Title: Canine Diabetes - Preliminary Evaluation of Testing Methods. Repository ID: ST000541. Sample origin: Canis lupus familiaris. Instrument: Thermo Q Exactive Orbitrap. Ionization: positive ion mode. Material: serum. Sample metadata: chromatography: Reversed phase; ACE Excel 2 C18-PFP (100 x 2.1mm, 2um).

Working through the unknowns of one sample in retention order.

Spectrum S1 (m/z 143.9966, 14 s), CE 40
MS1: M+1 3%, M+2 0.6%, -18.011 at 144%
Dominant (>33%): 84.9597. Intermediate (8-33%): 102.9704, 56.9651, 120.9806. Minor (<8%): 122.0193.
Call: Likely calcium adduct ion: CaC4H5N2Na+. Estimated probability 0.80.

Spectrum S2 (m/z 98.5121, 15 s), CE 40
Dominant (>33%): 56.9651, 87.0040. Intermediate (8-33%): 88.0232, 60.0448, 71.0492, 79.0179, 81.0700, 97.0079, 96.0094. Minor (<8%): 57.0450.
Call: Unknown. The spectrum may be mixed.

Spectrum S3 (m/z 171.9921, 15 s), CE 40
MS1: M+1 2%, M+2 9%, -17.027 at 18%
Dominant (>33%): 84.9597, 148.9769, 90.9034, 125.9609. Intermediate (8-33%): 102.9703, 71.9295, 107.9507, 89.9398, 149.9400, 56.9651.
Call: Reads as inorganic or metal-containing ion. Estimated probability 0.80.

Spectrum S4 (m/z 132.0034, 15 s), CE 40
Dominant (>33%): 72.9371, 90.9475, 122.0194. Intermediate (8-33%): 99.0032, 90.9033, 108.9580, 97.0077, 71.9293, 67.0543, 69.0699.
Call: Reads as inorganic or metal-containing ion. A better scan would help confirm this. Estimated probability 0.78. The spectrum may be mixed.

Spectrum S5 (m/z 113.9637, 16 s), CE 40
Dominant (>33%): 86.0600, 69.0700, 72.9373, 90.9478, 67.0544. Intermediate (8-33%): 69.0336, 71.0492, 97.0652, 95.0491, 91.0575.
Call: Likely iron adduct ion: FeC2H4NO+. A better scan would help confirm this. Estimated probability 0.95. The spectrum may be mixed.

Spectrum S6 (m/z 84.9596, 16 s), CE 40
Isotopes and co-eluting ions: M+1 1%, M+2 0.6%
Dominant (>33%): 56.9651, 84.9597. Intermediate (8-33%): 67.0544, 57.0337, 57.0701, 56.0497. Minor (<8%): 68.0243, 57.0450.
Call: Reads as inorganic or metal-containing ion. Estimated probability 0.80.

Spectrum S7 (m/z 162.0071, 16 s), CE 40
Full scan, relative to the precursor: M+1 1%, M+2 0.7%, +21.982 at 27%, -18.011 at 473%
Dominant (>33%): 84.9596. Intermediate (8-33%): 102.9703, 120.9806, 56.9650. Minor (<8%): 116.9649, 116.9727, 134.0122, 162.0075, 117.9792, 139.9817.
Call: Reads as metal adduct ion. Estimated probability 0.64.

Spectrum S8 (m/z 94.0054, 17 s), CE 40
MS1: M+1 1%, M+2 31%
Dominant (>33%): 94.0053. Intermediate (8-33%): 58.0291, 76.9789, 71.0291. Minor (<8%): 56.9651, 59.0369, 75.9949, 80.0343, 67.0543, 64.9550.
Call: [M+H]+ of C2H4ClNO, probably Chloroacetamide, NC(=O)CCl. Class: Carboxylic acids and derivatives. Estimated probability 0.77.
Possible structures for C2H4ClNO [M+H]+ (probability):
Chloroacetamide, NC(=O)CCl 0.77
other 0.23
Peak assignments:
94.0053 precursor
76.9789 C2H2ClO+
75.9949 C2H3ClN+
58.0291 C2H4NO+

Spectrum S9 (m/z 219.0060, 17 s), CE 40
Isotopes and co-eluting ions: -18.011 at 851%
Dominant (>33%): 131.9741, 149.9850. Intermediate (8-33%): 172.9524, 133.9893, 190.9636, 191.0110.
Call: Reads as inorganic or metal-containing ion. Estimated probability 0.80.

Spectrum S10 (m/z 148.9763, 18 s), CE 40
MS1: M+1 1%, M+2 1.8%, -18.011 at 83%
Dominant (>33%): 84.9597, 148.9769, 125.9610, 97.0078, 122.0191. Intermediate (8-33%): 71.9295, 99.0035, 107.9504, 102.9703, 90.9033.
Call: Reads as inorganic or metal-containing ion. Estimated probability 0.80.

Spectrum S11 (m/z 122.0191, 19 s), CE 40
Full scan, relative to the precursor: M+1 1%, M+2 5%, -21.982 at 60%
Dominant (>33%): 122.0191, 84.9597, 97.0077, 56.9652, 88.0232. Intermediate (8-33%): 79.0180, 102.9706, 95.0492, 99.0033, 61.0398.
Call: No confident match or formula.

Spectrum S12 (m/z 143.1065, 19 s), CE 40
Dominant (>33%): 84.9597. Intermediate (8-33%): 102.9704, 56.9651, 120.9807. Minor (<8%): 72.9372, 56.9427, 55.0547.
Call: Ion formula probably C8H15O2+. Some main peaks are unassigned, so the spectrum may be mixed. The spectrum may be mixed.

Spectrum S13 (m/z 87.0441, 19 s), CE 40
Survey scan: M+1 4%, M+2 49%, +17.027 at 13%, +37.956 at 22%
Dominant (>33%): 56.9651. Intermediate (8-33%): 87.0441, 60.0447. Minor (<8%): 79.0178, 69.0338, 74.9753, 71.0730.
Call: No confident match or formula.

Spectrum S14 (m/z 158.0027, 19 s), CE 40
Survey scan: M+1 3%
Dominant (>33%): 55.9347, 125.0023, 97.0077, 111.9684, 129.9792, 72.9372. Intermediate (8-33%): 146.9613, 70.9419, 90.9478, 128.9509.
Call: Reads as inorganic or metal-containing ion. Estimated probability 0.80.

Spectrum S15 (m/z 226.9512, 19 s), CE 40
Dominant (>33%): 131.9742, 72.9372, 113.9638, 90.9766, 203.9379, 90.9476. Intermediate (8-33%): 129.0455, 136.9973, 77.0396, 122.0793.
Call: Reads as inorganic or metal-containing ion. Estimated probability 0.80. The spectrum may be mixed.

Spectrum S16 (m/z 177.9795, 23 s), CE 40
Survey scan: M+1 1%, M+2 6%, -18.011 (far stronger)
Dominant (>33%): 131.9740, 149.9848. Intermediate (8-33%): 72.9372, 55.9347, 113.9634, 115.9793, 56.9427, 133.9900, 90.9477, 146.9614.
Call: Reads as inorganic or metal-containing ion. Estimated probability 0.80.

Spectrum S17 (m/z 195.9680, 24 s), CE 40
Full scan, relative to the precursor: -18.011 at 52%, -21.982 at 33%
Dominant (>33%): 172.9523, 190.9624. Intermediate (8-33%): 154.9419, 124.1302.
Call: Reads as inorganic or metal-containing ion. Estimated probability 0.80.

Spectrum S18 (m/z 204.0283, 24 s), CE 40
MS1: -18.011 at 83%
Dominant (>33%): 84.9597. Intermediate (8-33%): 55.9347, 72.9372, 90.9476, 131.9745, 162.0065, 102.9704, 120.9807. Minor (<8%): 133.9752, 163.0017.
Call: Reads as inorganic or metal-containing ion. Estimated probability 0.80.

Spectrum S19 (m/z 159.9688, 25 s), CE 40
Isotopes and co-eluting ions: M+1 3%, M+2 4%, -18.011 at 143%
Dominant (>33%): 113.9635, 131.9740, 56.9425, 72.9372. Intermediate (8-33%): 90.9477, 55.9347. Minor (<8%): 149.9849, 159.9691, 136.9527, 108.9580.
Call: Reads as inorganic or metal-containing ion. Estimated probability 0.80.

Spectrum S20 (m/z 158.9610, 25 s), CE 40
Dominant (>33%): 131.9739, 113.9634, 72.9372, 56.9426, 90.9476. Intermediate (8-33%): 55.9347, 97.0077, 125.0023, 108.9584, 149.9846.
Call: Reads as inorganic or metal-containing ion. Estimated probability 0.80.

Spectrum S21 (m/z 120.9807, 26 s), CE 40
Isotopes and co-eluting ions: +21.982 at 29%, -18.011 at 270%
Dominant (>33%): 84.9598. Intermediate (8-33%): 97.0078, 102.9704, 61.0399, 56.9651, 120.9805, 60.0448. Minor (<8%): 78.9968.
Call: Reads as inorganic or metal-containing ion. Estimated probability 0.80.

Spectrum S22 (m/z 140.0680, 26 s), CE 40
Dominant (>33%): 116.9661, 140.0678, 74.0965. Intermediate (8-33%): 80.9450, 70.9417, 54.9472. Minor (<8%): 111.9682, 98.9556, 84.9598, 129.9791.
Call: Ion formula C5H11NNaO2+; adduct and structure open. This ion alone may not settle the call. Some main peaks are unassigned, so the spectrum may be mixed. The spectrum may be mixed.

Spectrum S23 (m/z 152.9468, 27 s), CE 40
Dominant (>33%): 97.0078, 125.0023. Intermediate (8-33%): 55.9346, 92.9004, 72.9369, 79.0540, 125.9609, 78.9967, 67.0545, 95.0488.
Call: Reads as inorganic or metal-containing ion. A better scan would help confirm this. Estimated probability 0.78. The spectrum may be mixed.

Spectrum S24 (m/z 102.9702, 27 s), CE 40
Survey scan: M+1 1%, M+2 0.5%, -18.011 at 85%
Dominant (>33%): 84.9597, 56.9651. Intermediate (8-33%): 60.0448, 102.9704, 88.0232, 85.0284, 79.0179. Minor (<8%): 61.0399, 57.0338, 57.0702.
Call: Neutral losses: H2O to 84.9597, CH2O2 to 56.9651.

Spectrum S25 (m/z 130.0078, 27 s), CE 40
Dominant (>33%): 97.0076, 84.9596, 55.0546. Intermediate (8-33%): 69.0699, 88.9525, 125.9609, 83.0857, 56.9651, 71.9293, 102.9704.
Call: Not annotated. The spectrum may be mixed.

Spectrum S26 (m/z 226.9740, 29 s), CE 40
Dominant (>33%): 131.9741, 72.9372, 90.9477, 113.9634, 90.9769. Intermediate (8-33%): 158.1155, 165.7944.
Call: Reads as inorganic or metal-containing ion. A better scan would help confirm this. Estimated probability 0.78. The spectrum may be mixed.

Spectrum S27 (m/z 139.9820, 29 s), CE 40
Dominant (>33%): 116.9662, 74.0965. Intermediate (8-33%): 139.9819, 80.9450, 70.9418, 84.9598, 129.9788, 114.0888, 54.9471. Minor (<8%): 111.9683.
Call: Reads as inorganic or metal-containing ion. A better scan would help confirm this. Estimated probability 0.78. The spectrum may be mixed.

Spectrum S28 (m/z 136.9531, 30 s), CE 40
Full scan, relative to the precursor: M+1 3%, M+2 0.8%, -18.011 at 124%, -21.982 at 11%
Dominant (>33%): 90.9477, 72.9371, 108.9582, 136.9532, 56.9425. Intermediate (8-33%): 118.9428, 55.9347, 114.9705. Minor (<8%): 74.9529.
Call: Reads as inorganic or metal-containing ion. Estimated probability 0.80.

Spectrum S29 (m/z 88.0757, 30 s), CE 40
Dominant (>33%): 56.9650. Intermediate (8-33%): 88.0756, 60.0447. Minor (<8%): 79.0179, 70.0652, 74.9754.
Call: Ion formula probably C4H10NO+. Some main peaks are unassigned, so the spectrum may be mixed. The spectrum may be mixed.

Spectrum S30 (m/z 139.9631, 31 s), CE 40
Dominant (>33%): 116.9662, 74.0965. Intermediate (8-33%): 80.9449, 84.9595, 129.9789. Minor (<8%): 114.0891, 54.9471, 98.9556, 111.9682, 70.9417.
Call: Reads as inorganic or metal-containing ion. Estimated probability 0.80. The spectrum may be mixed.
